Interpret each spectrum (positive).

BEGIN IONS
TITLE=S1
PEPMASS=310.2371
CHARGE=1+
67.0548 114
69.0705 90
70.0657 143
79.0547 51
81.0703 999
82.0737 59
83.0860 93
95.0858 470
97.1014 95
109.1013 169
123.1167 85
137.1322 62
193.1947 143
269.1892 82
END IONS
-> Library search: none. No formula scored well. By mass alone: 137.1322 C10H17+, 123.1167 C9H15+, 109.1013 C8H13+, 97.1014 C7H13+, 95.0858 C7H11+. Retention time: 52.1 min.

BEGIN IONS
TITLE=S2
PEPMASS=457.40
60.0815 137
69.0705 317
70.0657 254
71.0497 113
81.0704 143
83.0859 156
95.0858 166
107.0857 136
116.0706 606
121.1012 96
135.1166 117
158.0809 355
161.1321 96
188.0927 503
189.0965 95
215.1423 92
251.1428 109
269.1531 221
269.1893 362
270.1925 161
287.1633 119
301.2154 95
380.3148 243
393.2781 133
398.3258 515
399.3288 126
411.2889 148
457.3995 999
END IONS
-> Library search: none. No formula scored well. By mass alone: 161.1321 C12H17+, 158.0809 C7H12NO3+, 135.1166 C10H15+, 121.1012 C9H13+, 116.0706 C5H10NO2+, 107.0857 C8H11+, 95.0858 C7H11+. Retention time: 52.0 min.

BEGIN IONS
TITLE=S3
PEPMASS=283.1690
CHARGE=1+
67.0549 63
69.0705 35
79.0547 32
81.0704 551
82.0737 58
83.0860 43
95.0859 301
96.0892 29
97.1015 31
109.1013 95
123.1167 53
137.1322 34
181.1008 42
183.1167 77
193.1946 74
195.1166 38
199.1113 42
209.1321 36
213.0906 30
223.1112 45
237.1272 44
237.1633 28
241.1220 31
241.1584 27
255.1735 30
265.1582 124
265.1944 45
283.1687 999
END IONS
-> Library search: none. No formula scored well. By mass alone: 137.1322 C10H17+, 123.1167 C9H15+, 109.1013 C8H13+, 97.1015 C7H13+, 95.0859 C7H11+. Retention time: 51.9 min.

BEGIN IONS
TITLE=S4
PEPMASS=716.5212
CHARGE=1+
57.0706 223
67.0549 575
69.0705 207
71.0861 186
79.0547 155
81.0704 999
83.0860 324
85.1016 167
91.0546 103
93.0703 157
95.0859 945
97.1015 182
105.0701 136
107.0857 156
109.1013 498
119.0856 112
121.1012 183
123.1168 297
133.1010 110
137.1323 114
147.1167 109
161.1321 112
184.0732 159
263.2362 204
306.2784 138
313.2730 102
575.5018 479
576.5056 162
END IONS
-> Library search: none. No formula scored well. By mass alone: 161.1321 C12H17+, 147.1167 C11H15+, 137.1323 C10H17+, 133.1010 C10H13+, 123.1168 C9H15+, 121.1012 C9H13+, 119.0856 C9H11+, 109.1013 C8H13+, 107.0857 C8H11+, 105.0701 C8H9+, 97.1015 C7H13+, 95.0859 C7H11+, 91.0546 C7H7+. Retention time: 51.9 min.

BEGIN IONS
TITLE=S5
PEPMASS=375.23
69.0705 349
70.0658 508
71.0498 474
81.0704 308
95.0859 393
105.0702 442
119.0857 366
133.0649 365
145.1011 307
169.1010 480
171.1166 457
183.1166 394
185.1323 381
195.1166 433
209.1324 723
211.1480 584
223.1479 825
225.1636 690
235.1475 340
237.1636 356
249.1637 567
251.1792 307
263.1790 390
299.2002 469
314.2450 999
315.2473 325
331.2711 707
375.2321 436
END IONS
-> Probably not a sample metabolite as such: calcium adduct ion, CaC17H37NO5+. (p = 0.59). Retention time: 52.1 min.

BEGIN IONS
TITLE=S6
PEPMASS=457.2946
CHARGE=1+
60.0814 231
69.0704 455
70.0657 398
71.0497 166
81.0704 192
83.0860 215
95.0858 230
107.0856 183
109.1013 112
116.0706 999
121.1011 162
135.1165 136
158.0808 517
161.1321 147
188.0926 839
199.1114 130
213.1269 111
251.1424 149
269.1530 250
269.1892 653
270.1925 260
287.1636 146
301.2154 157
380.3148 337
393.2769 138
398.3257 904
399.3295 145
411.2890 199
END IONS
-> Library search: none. No formula scored well. By mass alone: 161.1321 C12H17+, 158.0808 C7H12NO3+, 135.1165 C10H15+, 121.1011 C9H13+, 116.0706 C5H10NO2+, 109.1013 C8H13+, 107.0856 C8H11+, 95.0858 C7H11+. Retention time: 52.0 min.

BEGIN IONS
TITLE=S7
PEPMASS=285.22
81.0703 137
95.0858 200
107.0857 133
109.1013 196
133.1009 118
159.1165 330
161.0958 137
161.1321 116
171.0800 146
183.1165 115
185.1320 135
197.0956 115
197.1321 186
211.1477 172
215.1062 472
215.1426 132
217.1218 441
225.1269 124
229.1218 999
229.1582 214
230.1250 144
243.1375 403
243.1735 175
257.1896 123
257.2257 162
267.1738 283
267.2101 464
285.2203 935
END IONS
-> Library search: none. No formula scored well. By mass alone: 161.1321 C12H17+, 159.1165 C12H15+, 133.1009 C10H13+, 109.1013 C8H13+, 107.0857 C8H11+, 95.0858 C7H11+. Retention time: 52.0 min.

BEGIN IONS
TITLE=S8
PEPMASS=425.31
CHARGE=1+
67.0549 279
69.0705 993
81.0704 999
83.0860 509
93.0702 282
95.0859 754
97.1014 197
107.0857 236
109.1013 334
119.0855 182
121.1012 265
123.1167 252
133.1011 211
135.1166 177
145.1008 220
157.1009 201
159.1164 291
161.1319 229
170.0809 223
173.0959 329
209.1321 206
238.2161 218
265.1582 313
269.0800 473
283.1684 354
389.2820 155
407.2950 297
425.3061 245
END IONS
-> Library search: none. No formula scored well. By mass alone: 170.0809 C8H12NO3+, 161.1319 C12H17+, 159.1164 C12H15+, 157.1009 C12H13+, 145.1008 C11H13+, 135.1166 C10H15+, 133.1011 C10H13+, 123.1167 C9H15+, 121.1012 C9H13+, 119.0855 C9H11+, 109.1013 C8H13+, 107.0857 C8H11+, 97.1014 C7H13+, 95.0859 C7H11+, 93.0702 C7H9+. Retention time: 52.0 min.

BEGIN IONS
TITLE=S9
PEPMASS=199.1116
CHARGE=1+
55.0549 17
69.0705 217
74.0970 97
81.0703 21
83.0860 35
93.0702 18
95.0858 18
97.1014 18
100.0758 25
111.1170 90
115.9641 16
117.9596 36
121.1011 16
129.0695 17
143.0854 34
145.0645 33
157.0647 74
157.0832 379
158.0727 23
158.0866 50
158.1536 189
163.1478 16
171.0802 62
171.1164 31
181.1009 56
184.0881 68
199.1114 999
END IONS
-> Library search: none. No formula scored well. By mass alone: 171.1164 C13H15+, 143.0854 C11H11+. Retention time: 52.1 min.

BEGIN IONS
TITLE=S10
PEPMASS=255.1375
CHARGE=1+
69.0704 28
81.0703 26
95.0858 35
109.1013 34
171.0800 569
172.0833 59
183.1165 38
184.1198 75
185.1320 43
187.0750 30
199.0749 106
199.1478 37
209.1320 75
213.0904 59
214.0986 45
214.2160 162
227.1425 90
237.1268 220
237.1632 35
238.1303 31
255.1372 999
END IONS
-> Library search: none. No formula scored well. By mass alone: 109.1013 C8H13+, 95.0858 C7H11+. Retention time: 52.0 min.

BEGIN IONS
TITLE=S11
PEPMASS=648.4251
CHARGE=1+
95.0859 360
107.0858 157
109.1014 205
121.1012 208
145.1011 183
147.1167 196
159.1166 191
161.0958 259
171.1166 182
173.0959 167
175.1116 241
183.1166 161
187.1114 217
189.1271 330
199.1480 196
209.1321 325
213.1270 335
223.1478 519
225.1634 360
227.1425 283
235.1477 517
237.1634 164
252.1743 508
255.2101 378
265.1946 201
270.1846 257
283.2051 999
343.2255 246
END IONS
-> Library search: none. No formula scored well. By mass alone: 171.1166 C13H15+, 159.1166 C12H15+, 147.1167 C11H15+, 145.1011 C11H13+, 121.1012 C9H13+, 109.1014 C8H13+, 107.0858 C8H11+, 95.0859 C7H11+. Retention time: 52.1 min.

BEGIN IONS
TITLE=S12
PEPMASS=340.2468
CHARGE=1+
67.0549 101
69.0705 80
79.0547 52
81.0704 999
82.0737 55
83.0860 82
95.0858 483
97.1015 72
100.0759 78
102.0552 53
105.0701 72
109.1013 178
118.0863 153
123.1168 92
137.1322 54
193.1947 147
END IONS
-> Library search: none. No formula scored well. By mass alone: 137.1322 C10H17+, 123.1168 C9H15+, 118.0863 C5H12NO2+, 109.1013 C8H13+, 105.0701 C8H9+, 102.0552 C4H8NO2+, 100.0759 C5H10NO+, 97.1015 C7H13+, 95.0858 C7H11+. Retention time: 52.0 min.

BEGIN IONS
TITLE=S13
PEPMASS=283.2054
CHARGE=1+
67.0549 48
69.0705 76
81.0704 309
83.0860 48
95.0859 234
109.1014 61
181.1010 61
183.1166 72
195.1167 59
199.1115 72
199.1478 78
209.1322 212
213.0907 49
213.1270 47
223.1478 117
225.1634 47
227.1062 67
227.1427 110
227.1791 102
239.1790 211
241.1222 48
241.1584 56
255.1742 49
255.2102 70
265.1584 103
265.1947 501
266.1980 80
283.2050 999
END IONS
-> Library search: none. No formula scored well. By mass alone: 109.1014 C8H13+. Retention time: 52.1 min.

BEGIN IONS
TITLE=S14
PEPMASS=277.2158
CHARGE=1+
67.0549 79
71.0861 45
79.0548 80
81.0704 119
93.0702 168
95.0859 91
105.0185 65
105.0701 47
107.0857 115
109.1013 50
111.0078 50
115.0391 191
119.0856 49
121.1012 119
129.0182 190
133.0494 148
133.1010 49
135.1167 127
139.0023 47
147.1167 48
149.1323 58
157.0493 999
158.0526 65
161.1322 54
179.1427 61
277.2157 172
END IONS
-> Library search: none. No formula scored well. By mass alone: 161.1322 C12H17+, 149.1323 C11H17+, 135.1167 C10H15+, 121.1012 C9H13+, 107.0857 C8H11+, 95.0859 C7H11+, 93.0702 C7H9+. Retention time: 52.0 min.

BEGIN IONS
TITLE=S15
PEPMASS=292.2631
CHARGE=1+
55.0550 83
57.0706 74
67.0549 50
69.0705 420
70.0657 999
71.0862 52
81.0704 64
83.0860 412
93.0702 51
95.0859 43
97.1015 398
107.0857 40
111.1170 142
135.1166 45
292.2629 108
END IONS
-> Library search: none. No formula scored well. By mass alone: 111.1170 C8H15+, 97.1015 C7H13+, 93.0702 C7H9+. Retention time: 52.0 min.

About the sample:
Organism: Aspergillus wentii
Mass spectrometer: Q Exactive
Dataset: FAC-MS A terreus
Keywords: FAC-MS
